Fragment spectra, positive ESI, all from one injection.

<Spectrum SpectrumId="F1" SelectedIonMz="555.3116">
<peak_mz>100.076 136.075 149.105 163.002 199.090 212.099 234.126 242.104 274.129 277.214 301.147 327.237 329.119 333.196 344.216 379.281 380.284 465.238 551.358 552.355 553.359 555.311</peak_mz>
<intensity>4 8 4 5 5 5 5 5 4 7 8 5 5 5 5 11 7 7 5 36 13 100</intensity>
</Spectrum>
Neutral losses: C6H8O6 to 379.281. Observed at 7.2 min.

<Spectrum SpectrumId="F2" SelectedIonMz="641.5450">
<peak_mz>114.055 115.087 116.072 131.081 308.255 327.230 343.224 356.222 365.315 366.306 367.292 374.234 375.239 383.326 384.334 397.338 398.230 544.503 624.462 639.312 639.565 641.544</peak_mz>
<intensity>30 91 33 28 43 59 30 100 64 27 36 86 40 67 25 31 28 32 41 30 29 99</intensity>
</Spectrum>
Best ion formula, uncertain: C37H73N2O6+. The call may need more than this one scan. Confidence 0.61. Observed at 7.4 min.
Assigned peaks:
- 114.055 = C5H8NO2+
- 115.087 = C5H11N2O+
- 116.072 = C5H10NO2+
- 131.081 = C5H11N2O2+
- 308.255 = C19H34NO2+
- 365.315 = C22H41N2O2+
- 367.292 = C21H39N2O3+
- 383.326 = C22H43N2O3+
- 397.338 = C23H45N2O3+
- 544.503 = C36H66NO2+
- 641.544 = precursor

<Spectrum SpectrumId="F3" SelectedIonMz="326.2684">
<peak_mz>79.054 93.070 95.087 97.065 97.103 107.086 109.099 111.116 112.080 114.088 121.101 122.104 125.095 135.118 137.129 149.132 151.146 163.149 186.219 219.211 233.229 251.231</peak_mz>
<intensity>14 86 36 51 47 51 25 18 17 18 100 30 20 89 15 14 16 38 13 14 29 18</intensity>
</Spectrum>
Probably FA 17:1 amide of glycine, C19H35NO3, as [M+H]+. Confidence 0.72. Observed at 7.5 min.
Assigned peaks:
- 79.054 = C6H7+
- 93.070 = C7H9+
- 95.087 = C7H11+
- 97.065 = C6H9O+
- 97.103 = C7H13+
- 107.086 = C8H11+
- 111.116 = C8H15+
- 121.101 = C9H13+
- 125.095 = C8H13O+
- 135.118 = C10H15+
- 149.132 = C11H17+
- 163.149 = C12H19+
- 219.211 = C16H27+
- 233.229 = C17H29+

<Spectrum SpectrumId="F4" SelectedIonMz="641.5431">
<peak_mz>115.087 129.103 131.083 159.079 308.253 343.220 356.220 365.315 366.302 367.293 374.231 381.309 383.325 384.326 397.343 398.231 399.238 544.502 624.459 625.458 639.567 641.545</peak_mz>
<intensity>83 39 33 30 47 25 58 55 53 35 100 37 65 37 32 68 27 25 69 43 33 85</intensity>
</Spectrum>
By mass alone: 115.087 C5H11N2O+. Observed at 7.7 min.

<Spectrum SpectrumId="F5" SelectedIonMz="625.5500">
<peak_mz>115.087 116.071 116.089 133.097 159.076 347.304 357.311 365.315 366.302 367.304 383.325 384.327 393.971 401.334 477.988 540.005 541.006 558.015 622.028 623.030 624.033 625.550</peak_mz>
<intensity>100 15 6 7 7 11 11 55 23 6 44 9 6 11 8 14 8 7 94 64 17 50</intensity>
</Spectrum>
C37H73N2O5+; most likely C37H72N2O5 as [M+H]+. No structure assigned. Confidence 1.00. Observed at 7.8 min.
Structure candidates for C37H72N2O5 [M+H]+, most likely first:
- Ornithine-containing lipid, CC(C)CCCCCCCCCCCC(=O)OC(CCCCCCCCCCCC(C)C)CC(=O)NC(CCCN)C(=O)O, p=0.15
- CCCCCCCCCCCCCCC(CC(=O)NC(CCCN)C(=O)O)OC(=O)CCCCCCCCCCCC(C)C (in silico), p=0.03
- not listed, p=0.82
Assigned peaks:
- 115.087 = C5H11N2O+
- 116.071 = C5H10NO2+
- 133.097 = C5H13N2O2+
- 159.076 = C6H11N2O3+
- 357.311 = C20H41N2O3+
- 365.315 = C22H41N2O2+
- 366.302 = C22H40NO3+
- 383.325 = C22H43N2O3+
- 401.334 = C22H45N2O4+
- 625.550 = precursor

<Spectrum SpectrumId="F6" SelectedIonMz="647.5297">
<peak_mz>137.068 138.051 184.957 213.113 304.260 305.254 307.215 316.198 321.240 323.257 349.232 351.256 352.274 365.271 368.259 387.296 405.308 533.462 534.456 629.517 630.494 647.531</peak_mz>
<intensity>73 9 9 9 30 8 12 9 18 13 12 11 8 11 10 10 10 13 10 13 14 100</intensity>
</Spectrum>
[M+Na]+ of C37H72N2O5; a weak lead is 5-amino-2-(9-undecanoyloxyhenicosanoylamino)pentanoic acid, CCCCCCCCCCCCC(CCCCCCCC(=O)NC(CCCN)C(=O)O)OC(=O)CCCCCCCCCC or something close to it. Another ion of the same compound would help confirm this. Confidence 0.52. Observed at 7.9 min.
Assigned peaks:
- 137.068 = C5H10N2NaO+
- 138.051 = C5H9NNaO2+
- 213.113 = C11H17O4+
- 304.260 = C18H35NNaO+
- 305.254 = C17H34N2NaO+
- 349.232 = C19H34NaO4+
- 387.296 = C22H40N2NaO2+
- 405.308 = C22H42N2NaO3+
- 629.517 = C37H70N2NaO4+
- 647.531 = precursor

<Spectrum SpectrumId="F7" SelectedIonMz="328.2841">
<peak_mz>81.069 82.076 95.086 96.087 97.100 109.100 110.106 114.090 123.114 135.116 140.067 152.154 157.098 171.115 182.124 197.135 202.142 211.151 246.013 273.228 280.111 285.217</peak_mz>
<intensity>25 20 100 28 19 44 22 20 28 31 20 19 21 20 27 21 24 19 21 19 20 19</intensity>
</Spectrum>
Best ion formula, uncertain: C19H38NO3+. Observed at 7.9 min.

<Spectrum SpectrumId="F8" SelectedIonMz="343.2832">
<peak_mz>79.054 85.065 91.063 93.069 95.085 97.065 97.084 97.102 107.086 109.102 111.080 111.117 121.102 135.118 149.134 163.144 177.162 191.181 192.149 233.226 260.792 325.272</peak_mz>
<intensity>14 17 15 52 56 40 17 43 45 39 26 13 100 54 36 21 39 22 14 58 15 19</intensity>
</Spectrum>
C20H39O4+; most likely C20H38O4 as [M+H]+. No structure assigned. Confidence 0.92. Observed at 7.9 min.
Assigned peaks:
- 79.054 = C6H7+
- 85.065 = C5H9O+
- 93.069 = C7H9+
- 95.085 = C7H11+
- 97.065 = C6H9O+
- 97.102 = C7H13+
- 107.086 = C8H11+
- 109.102 = C8H13+
- 111.080 = C7H11O+
- 111.117 = C8H15+
- 121.102 = C9H13+
- 135.118 = C10H15+
- 149.134 = C11H17+
- 177.162 = C13H21+
- 233.226 = C17H29+
- 325.272 = C20H37O3+

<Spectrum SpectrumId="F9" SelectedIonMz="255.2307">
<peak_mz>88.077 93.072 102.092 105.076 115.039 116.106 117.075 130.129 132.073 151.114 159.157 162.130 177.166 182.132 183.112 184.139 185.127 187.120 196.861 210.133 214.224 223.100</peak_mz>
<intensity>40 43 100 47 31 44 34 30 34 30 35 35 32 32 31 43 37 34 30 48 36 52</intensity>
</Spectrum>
Best ion formula, uncertain: C16H31O2+. A better scan would help confirm this. Much of the strong signal is not assigned to this ion. Observed at 8.0 min.

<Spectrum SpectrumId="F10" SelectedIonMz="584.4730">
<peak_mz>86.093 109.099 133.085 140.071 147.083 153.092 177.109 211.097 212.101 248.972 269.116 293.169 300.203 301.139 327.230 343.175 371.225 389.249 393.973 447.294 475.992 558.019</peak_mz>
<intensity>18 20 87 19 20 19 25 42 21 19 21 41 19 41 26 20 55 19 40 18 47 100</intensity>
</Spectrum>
Best ion formula, uncertain: C30H66NO9+. A better scan would help confirm this. Observed at 8.0 min.

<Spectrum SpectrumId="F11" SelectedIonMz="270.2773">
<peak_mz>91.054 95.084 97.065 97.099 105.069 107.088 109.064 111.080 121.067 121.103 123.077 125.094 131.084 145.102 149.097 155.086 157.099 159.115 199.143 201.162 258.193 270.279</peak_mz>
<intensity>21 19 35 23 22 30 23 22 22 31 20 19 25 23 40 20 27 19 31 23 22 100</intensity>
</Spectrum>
Composition C17H36NO+; not identified further. A better scan would help confirm this. Much of the strong signal is not assigned to this ion. Observed at 8.3 min.

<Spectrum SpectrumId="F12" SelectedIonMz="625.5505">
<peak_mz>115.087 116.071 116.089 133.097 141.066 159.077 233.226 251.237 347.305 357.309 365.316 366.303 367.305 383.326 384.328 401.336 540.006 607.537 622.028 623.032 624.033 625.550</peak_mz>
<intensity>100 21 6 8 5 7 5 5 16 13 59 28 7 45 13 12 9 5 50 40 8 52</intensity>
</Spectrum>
C37H73N2O5+; most likely C37H72N2O5 as [M+H]+. No structure assigned. Likely class: Carboxylic acids and derivatives. Confidence 0.99. Observed at 8.3 min.
Structure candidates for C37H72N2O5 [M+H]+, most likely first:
- Ornithine-containing lipid, CC(C)CCCCCCCCCCCC(=O)OC(CCCCCCCCCCCC(C)C)CC(=O)NC(CCCN)C(=O)O, p=0.15
- CCCCCCCCCCCCCCC(CC(=O)NC(CCCN)C(=O)O)OC(=O)CCCCCCCCCCCC(C)C (in silico), p=0.03
- not listed, p=0.82
Assigned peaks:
- 115.087 = C5H11N2O+
- 116.071 = C5H10NO2+
- 133.097 = C5H13N2O2+
- 141.066 = C6H9N2O2+
- 159.077 = C6H11N2O3+
- 233.226 = C17H29+
- 251.237 = C17H31O+
- 357.309 = C20H41N2O3+
- 365.316 = C22H41N2O2+
- 366.303 = C22H40NO3+
- 383.326 = C22H43N2O3+
- 401.336 = C22H45N2O4+
- 607.537 = C37H71N2O4+
- 625.550 = precursor

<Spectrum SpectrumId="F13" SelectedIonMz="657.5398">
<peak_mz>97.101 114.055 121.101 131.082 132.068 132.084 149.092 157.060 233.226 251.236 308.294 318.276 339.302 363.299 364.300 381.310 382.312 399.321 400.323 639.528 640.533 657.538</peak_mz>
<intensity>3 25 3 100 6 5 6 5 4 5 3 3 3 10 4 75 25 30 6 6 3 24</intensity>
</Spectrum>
C37H73N2O7+; most likely C37H72N2O7 as [M+H]+. No structure assigned. Confidence 0.71. Observed at 8.4 min.
Assigned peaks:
- 114.055 = C5H8NO2+
- 131.082 = C5H11N2O2+
- 149.092 = C5H13N2O3+
- 157.060 = C6H9N2O3+
- 251.236 = C17H31O+
- 381.310 = C22H41N2O3+
- 399.321 = C22H43N2O4+
- 639.528 = C37H71N2O6+
- 657.538 = precursor

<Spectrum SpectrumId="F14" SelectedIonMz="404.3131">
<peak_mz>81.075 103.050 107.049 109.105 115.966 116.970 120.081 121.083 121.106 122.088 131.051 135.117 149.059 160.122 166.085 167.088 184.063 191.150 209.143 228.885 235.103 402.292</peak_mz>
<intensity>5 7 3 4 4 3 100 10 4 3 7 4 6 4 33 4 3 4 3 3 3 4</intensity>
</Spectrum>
Likely Phe-C16:0, CCCCCCCCCCCCCCCC(=O)NC(Cc1ccccc1)C(=O)O or a close isomer (C25H41NO3, [M+H]+). Confidence 0.77. Observed at 8.5 min.
Structure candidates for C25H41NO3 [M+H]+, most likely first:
- Phe-C16:0, CCCCCCCCCCCCCCCC(=O)NC(Cc1ccccc1)C(=O)O, p=0.77
- not listed, p=0.23
Assigned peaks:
- 120.081 = C8H10N+
- 135.117 = C10H15+
- 149.059 = C9H9O2+
- 166.085 = C9H12NO2+

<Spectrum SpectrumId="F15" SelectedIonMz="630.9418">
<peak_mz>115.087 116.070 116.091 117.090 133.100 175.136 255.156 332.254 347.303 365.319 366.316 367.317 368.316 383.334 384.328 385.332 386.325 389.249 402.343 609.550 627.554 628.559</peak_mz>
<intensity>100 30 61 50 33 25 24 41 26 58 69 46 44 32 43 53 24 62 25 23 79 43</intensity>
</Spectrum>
By mass alone: 116.070 C5H10NO2+, 115.087 C5H11N2O+. Observed at 8.5 min.

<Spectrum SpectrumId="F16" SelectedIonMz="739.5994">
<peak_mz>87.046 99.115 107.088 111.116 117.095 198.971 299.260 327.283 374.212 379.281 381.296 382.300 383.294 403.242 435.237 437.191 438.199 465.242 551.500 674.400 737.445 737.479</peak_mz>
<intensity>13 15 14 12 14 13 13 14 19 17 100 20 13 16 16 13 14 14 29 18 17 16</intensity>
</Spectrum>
Best ion formula, uncertain: C42H84NaO8+. A better scan would help confirm this. Observed at 8.8 min.

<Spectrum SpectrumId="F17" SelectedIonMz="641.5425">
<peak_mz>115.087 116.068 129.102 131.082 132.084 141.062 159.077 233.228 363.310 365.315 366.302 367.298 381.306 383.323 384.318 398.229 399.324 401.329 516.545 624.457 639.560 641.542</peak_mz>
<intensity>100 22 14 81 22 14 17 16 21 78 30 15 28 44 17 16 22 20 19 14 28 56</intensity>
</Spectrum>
By mass alone: 115.087 C5H11N2O+. Observed at 8.9 min.

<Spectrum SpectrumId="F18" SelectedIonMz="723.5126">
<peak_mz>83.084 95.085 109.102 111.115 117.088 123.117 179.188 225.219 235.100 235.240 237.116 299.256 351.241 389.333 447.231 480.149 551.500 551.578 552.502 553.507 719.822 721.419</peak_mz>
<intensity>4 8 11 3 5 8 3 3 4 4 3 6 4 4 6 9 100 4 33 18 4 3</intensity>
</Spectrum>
Best ion formula, uncertain: C38H76O10P+. Confidence 0.55. Observed at 9.1 min.
Assigned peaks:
- 95.085 = C7H11+
- 109.102 = C8H13+
- 123.117 = C9H15+
- 299.256 = C18H35O3+
- 447.231 = C18H40O10P+

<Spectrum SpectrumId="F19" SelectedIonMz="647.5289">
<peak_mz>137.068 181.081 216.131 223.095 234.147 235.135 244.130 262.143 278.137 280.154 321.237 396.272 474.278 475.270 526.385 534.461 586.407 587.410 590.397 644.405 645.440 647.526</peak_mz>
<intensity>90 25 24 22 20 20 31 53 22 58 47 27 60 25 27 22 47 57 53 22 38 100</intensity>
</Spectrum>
[M+Na]+ of C37H72N2O5; a weak lead is CCCCCCCCCCCCCCCCC(=O)OC(CCCCCCC)CCCCCCC(=O)NC(CCCN)C(=O)O or something close to it. Another ion of the same compound would help confirm this. Confidence 0.50. Observed at 9.3 min.
Assigned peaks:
- 137.068 = C5H10N2NaO+
- 181.081 = C5H13N2O5+
- 235.135 = C14H19O3+
- 647.526 = precursor

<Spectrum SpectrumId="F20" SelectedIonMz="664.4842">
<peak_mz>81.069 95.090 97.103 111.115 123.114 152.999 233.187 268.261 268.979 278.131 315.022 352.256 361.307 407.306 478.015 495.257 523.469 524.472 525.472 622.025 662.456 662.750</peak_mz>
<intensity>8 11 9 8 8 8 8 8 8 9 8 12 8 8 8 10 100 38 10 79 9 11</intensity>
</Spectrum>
Best ion formula, uncertain: C35H71NO8P+. Likely class: Glycerophospholipids. Confidence 0.75. Observed at 9.3 min.
Assigned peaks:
- 81.069 = C6H9+
- 97.103 = C7H13+
- 268.261 = C17H34NO+
- 361.307 = C24H41O2+
- 523.469 = C33H63O4+

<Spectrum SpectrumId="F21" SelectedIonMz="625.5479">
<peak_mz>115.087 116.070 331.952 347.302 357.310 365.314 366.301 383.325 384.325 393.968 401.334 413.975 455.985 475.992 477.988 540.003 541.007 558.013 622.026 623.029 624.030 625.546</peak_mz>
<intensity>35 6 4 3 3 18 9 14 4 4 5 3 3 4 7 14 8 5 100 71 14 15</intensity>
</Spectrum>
Composition C37H73N2O5+; not identified further. Much of the strong signal is not assigned to this ion. Observed at 9.4 min.

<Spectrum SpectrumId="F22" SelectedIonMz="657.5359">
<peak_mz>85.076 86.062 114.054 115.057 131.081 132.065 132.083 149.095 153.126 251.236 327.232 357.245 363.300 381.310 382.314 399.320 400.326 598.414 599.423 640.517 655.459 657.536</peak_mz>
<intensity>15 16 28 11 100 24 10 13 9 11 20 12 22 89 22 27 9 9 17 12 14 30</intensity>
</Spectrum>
Best ion formula, uncertain: C37H73N2O7+. A better scan would help confirm this. Confidence 0.74. Observed at 9.5 min.
Assigned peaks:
- 85.076 = C4H9N2+
- 86.062 = C4H8NO+
- 114.054 = C5H8NO2+
- 131.081 = C5H11N2O2+
- 132.065 = C5H10NO3+
- 149.095 = C10H13O+
- 251.236 = C17H31O+
- 327.232 = C22H31O2+
- 381.310 = C22H41N2O3+
- 399.320 = C22H43N2O4+
- 640.517 = C37H70NO7+
- 657.536 = precursor

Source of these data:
Source given for the study: environmental samples
Instrument: maXis
Preparation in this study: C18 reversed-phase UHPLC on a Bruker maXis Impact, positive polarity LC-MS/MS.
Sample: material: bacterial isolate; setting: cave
Dataset: Cave Bacteria Metabolic Profiling
Keywords: Cave Bacteria
